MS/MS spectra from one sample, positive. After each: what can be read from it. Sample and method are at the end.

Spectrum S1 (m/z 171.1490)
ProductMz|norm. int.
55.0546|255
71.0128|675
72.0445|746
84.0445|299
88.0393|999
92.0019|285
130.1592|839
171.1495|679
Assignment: Ion formula C9H19N2O+; adduct and structure open. This scan alone may not settle the call. Some main peaks are unassigned, so the spectrum may be mixed. Eluted at 0.6 min. Energy setting: 53.

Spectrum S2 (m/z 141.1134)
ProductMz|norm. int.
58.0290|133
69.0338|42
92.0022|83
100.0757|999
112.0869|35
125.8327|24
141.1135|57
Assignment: Best ion formula, uncertain: C6H13N4+. Eluted at 0.6 min. Energy setting: 53.

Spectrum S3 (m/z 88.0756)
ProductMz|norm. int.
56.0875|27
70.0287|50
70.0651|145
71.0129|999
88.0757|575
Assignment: Ion formula C4H10NO+; adduct and structure open. This scan alone may not settle the call. Some main peaks are unassigned, so the spectrum may be mixed. The spectrum may be mixed. Eluted at 0.5 min. Energy setting: 53.

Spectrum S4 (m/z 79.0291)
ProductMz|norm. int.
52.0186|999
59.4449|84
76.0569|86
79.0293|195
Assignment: C4H3N2+; most likely C4H2N2 as [M+H]+. No structure assigned. This scan alone may not settle the call. Estimated probability 0.89. Eluted at 0.5 min. Energy setting: 53.
Peak formulas, by exact mass: 52.0186 C3H2N+ (HCN lost) | 79.0293 C4H3N2+ precursor
Candidates for C4H2N2 [M+H]+, with the chance of each: fumaronitrile, N#CC=CC#N, p=0.30 | not listed, p=0.70

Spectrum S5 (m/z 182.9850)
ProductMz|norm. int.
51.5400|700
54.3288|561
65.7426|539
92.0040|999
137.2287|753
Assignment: Likely inorganic or metal-containing ion. This scan alone may not settle the call. Estimated probability 0.78. Eluted at 0.5 min. Energy setting: 53.

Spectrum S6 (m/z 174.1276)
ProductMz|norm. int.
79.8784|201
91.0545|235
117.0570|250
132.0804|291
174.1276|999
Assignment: C12H16N+; most likely C12H15N as [M+H]+. No structure assigned. Estimated probability 0.71. Eluted at 0.7 min. Energy setting: 53.
Peak formulas, by exact mass: 91.0545 C7H7+ (C5H9N lost) | 117.0570 C8H7N+• | 132.0804 C9H10N+ (C3H6 lost) | 174.1276 C12H16N+ precursor
Candidates, with the chance of each: 2,3,3-Trimethyl-3,4-dihydroisoquinolinium, C[N+]1=Cc2ccccc2CC1(C)C as [M]+, p=0.07 | 3-butyl-1H-indole, CCCCc1c[nH]c2ccccc12 as [M+H]+, p=0.03 | not listed, p=0.90

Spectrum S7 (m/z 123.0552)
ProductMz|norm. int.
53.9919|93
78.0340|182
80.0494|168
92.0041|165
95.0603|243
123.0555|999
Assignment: C6H7N2O+; most likely C6H6N2O as [M+H]+. No structure assigned. Estimated probability 0.77. Eluted at 0.6 min. Energy setting: 53.
Peak formulas, by exact mass: 78.0340 C5H4N+ (CH3NO lost) | 80.0494 C5H6N+ (HNCO lost) | 95.0603 C5H7N2+ (CO lost) | 123.0555 C6H7N2O+ precursor
Candidates for C6H6N2O [M+H]+, with the chance of each: Nicotinamide, NC(=O)c1cccnc1, p=0.34 | not listed, p=0.66

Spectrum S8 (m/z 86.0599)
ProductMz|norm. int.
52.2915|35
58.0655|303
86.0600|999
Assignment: C4H8NO+; most likely C4H7NO as [M+H]+. No structure assigned. This scan alone may not settle the call. Estimated probability 0.73. Eluted at 0.5 min. Energy setting: 53.
Peak formulas, by exact mass: 58.0655 C3H8N+ (CO lost) | 86.0600 C4H8NO+ precursor

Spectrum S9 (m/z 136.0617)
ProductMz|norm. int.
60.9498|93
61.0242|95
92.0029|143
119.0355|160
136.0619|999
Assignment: Ion formula C5H6N5+; adduct and structure open. Eluted at 0.6 min. Energy setting: 53.

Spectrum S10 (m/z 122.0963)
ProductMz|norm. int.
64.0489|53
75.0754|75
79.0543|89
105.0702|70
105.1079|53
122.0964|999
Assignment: Ion formula C8H12N+; adduct and structure open. Eluted at 0.6 min. Energy setting: 53.

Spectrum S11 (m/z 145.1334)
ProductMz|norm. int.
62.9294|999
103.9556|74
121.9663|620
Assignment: Best ion formula, uncertain: C7H17N2O+. This ion alone may not settle the call. Some main peaks are unassigned, so the spectrum may be mixed. The spectrum may be mixed. Eluted at 0.7 min. Energy setting: 53.

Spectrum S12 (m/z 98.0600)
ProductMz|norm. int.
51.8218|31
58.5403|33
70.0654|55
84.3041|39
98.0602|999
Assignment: Ion formula C5H8NO+; adduct and structure open. This scan alone may not settle the call. Eluted at 0.5 min. Energy setting: 53.

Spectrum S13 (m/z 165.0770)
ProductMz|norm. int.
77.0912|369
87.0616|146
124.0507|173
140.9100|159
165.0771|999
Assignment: Ion formula C7H9N4O+; adduct and structure open. This scan alone may not settle the call. Eluted at 0.7 min. Energy setting: 53.

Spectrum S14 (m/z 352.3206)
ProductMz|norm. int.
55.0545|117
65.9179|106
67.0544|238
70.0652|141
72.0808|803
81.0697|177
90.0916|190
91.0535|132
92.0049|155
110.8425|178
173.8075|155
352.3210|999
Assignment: Tentatively 2-(dimethylamino)ethyl (9Z,12Z)-octadeca-9,12-dienoate, CCCCCC=CCC=CCCCCCCCC(=O)OCCN(C)C or a related isomer (C22H41NO2, [M+H]+). Estimated probability 0.52. Eluted at 0.6 min. Energy setting: 53.
Peak formulas, by exact mass: 55.0545 C4H7+ | 67.0544 C5H7+ | 70.0652 C4H8N+ | 72.0808 C4H10N+ | 81.0697 C6H9+ | 90.0916 C4H12NO+ | 91.0535 C7H7+ | 352.3210 C22H42NO2+ precursor
Candidates for C22H41NO2 [M+H]+, with the chance of each: 2-(dimethylamino)ethyl (9Z,12Z)-octadeca-9,12-dienoate, CCCCCC=CCC=CCCCCCCCC(=O)OCCN(C)C, p=0.52 | N-(1-hydroxybutan-2-yl)octadeca-9,12-dienamide, CCCCCC=CCC=CCCCCCCCC(=O)NC(CC)CO, p=0.05 | not listed, p=0.43

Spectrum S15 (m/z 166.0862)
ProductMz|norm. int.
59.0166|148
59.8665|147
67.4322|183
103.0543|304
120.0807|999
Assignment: C9H12NO2+; most likely C9H11NO2 as [M+H]+. No structure assigned. Estimated probability 0.77. Eluted at 0.6 min. Energy setting: 53.
Peak formulas, by exact mass: 103.0543 C8H7+ (CH5NO2 lost) | 120.0807 C8H10N+ (CH2O2 lost)
Candidates for C9H11NO2 [M+H]+, with the chance of each: Phenylalanine, NC(Cc1ccccc1)C(=O)O, p=0.34 | not listed, p=0.66

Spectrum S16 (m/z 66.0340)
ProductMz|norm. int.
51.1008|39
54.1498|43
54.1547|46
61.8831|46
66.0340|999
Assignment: Ion formula C4H4N+; adduct and structure open. Possibly formed in the source. Eluted at 0.7 min. Energy setting: 53.

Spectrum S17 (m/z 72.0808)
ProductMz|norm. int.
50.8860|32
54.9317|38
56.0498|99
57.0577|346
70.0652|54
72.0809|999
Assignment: Ion formula C4H10N+; adduct and structure open. Possibly formed in the source. Estimated probability 1.00. Eluted at 0.6 min. Energy setting: 53.
Peak formulas, by exact mass: 56.0498 C3H6N+ (CH4 lost) | 72.0809 C4H10N+ precursor

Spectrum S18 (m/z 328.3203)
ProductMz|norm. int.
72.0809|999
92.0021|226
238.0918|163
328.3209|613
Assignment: Best ion formula, uncertain: C20H42NO2+. Estimated probability 0.70. Eluted at 0.6 min. Energy setting: 53.
Peak formulas, by exact mass: 72.0809 C4H10N+ | 328.3209 C20H42NO2+ precursor

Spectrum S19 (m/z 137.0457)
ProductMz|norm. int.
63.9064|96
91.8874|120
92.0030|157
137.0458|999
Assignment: Best ion formula, uncertain: C5H5N4O+. Eluted at 0.6 min. Energy setting: 53.

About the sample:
Organism or sample type: Mus musculus
MS platform: Thermo Q Exactive Orbitrap
Study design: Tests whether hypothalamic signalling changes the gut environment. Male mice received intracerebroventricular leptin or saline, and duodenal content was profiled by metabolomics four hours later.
Sample: material: duodenum intestinal content; dose: 3 µg per mouse; time: 4 h after injection; treatment: intracerebroventricular leptin; treatment group: Leptin
Project: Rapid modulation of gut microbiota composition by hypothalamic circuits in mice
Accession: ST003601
